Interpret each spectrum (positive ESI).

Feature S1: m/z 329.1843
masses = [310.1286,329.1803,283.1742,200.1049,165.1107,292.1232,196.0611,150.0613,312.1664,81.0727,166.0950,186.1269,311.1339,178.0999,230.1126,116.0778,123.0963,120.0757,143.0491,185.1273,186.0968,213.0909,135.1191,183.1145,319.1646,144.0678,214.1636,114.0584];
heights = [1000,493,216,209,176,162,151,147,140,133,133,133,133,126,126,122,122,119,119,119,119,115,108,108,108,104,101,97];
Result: Best ion formula, uncertain: C19H25N2O3+. This spectrum alone may not be enough to confirm it. Some main peaks are unassigned, so the spectrum may be mixed. tR 1.6 min.

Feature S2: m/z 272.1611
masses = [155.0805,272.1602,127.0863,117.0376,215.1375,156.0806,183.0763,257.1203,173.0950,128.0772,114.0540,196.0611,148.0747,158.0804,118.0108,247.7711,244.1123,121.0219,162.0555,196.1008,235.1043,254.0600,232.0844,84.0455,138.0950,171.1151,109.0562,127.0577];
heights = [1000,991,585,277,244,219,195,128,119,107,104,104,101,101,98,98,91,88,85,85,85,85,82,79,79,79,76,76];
annotation = ["C7H11N2O2+","C12H22N3O4+ (precursor)","C6H11N2O+","","","C11H10N+","C8H11N2O3+","","C10H11N3+•","","C5H8NO2+","","C9H10NO+","C7H12NO3+","","","","","C9H8NO2+","","","","","","","","",""]
Result: Ion C12H22N3O4+, likely [M+H]+ of C12H21N3O4; structure open. A better scan would help confirm this. tR 1.6 min.
Chance of each structure for C12H21N3O4 [M+H]+: Gly-Pro-Val, CC(C)C(NC(=O)C1CCCN1C(=O)CN)C(=O)O, p=0.15 | other, p=0.85

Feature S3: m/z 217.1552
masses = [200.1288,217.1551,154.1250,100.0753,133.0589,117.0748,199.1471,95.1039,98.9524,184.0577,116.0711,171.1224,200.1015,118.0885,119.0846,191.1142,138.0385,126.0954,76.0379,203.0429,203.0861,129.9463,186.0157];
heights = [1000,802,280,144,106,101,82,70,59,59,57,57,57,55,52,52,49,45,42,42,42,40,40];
annotation = ["C10H18NO3+","C10H21N2O3+ (precursor)","","C5H10NO+","","","","","","","C5H10NO2+","","","","C9H11+","","","","","","","",""]
Result: Ion C10H21N2O3+, likely [M+H]+ of C10H20N2O3; structure open. tR 1.6 min.

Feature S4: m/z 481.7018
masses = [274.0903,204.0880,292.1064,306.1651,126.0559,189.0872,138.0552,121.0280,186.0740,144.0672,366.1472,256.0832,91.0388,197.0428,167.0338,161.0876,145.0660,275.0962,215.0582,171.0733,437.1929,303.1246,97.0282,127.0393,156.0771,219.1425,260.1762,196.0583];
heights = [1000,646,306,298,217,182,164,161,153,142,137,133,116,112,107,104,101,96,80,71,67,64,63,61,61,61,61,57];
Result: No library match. No confident formula. By mass alone: 138.0552 C7H8NO2+, 127.0393 C6H7O3+, 91.0388 C3H7O3+. tR 1.6 min.

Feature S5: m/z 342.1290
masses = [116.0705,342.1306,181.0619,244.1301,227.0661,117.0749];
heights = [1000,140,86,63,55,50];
annotation = ["C5H10NO2+","C14H20N3O7+ (precursor)","","C10H18N3O4+","C9H11N2O5+",""]
Result: Best ion formula, uncertain: C14H20N3O7+. tR 1.7 min.
Chance of each structure: Glu-Asp-Pro, NC(CCC(=O)O)C(=O)NC(CC(=O)O)C(=O)N1CCCC1C(=O)O as [M+H-H2O]+, p=0.09 | O=C(O)CC(NC(=O)C1CCC(=O)N1)C(=O)N1CCCC1C(=O)O as [M+H]+ (in silico), p=0.03 | other, p=0.88

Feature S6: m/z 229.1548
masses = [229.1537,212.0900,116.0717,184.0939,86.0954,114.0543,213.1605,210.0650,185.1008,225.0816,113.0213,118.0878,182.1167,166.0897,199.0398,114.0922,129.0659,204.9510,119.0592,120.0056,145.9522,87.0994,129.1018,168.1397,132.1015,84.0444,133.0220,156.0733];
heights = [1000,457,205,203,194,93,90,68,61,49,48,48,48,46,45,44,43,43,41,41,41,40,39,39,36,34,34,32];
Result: The ion is C11H21N2O3+. A better scan would help confirm this. tR 1.7 min.

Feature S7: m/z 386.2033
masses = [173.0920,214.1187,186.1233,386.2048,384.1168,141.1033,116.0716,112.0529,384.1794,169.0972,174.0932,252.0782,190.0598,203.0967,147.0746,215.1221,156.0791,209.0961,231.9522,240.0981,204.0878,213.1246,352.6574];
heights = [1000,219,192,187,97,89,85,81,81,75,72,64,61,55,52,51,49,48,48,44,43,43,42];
annotation = ["C7H13N2O3+","C9H16N3O3+","C8H16N3O2+","C16H28N5O6+ (precursor)","","","C5H10NO2+","","","C8H13N2O2+","","","","","","","","","","C10H14N3O4+","","C10H17N2O3+",""]
Result: Best ion formula, uncertain: C16H28N5O6+. tR 1.7 min.
Chance of each structure for C16H27N5O6 [M+H]+: CC(C)C(NC(=O)C(N)CC(N)=O)C(=O)NCC(=O)N1CCCC1C(=O)O (in silico), p=0.05 | CC(C)C(NC(=O)C(N)CC(N)=O)C(=O)N1CCCC1C(=O)NCC(=O)O (in silico), p=0.04 | CCCC(N)C(=O)NC(CC(N)=O)C(=O)NCC(=O)N1CCCC1C(=O)O (in silico), p=0.03 | other, p=0.88

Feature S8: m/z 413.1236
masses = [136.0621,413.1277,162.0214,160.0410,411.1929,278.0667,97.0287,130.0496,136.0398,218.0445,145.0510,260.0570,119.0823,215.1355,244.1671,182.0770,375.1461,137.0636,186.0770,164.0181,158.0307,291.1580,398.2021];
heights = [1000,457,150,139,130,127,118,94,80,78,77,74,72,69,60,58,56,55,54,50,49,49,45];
annotation = ["C5H6N5+","C15H21N6O6S+ (precursor)","C5H8NO3S+","","","","C5H5O2+","C5H8NO3+","C7H6NO2+","","C7H5N4+","","C4H11N2O2+","","","C4H12N3O5+","","","","C4H6NO6+","","C13H19N6O2+",""]
Result: Best ion formula, uncertain: C15H21N6O6S+. tR 1.7 min.

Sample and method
Organism: Mus musculus
Mass spectrometer: maXis
Preparation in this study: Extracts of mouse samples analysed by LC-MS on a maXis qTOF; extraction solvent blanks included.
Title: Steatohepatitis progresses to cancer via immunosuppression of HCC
